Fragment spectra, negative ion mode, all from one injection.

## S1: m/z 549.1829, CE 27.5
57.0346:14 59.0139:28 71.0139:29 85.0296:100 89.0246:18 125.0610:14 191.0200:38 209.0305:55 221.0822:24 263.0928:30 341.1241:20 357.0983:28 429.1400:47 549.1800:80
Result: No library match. No formula scored well. Low-mass fragments fit 125.0610 C7H9O2-, 89.0246 C3H5O3-, 85.0296 C4H5O2-, 71.0139 C3H3O2-, 59.0139 C2H3O2-, 57.0346 C3H5O-. Commonly read as 89.0246 (lactate), though other structures fit.

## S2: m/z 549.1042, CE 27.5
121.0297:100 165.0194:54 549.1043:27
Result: [M-H]- of C28H22O12; a weak lead is O=C(O)c1ccc(C(=O)OCCOC(=O)c2ccc(C(=O)OCCOC(=O)c3ccc(C(=O)O)cc3)cc2)cc1 or something close to it. Confidence 0.50.
Chance of each structure for C28H22O12 [M-H]-: O=C(O)c1ccc(C(=O)OCCOC(=O)c2ccc(C(=O)OCCOC(=O)c3ccc(C(=O)O)cc3)cc2)cc1 (38%) | none of these (62%)
Peaks: 549.1043 C28H21O12- (precursor) | 165.0194 C8H5O4- | 121.0297 C7H5O2-

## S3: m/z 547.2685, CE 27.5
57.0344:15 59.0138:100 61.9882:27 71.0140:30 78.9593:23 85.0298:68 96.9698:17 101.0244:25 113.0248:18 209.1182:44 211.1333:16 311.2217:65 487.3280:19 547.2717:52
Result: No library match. No formula scored well. Low-mass fragments fit 113.0248 C5H5O3-, 101.0244 C4H5O3-, 85.0298 C4H5O2-, 71.0140 C3H3O2-, 59.0138 C2H3O2-, 57.0344 C3H5O-. Commonly read as 113.0248 (hexuronic acid or hexose fragment), though other structures fit.

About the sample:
Study organism: Rhynchosia volubilis
Mass spectrometer: Q Exactive
Dataset: Reference metabolome of Rhynchosia volubilis, several tissues, redundant spectra removed
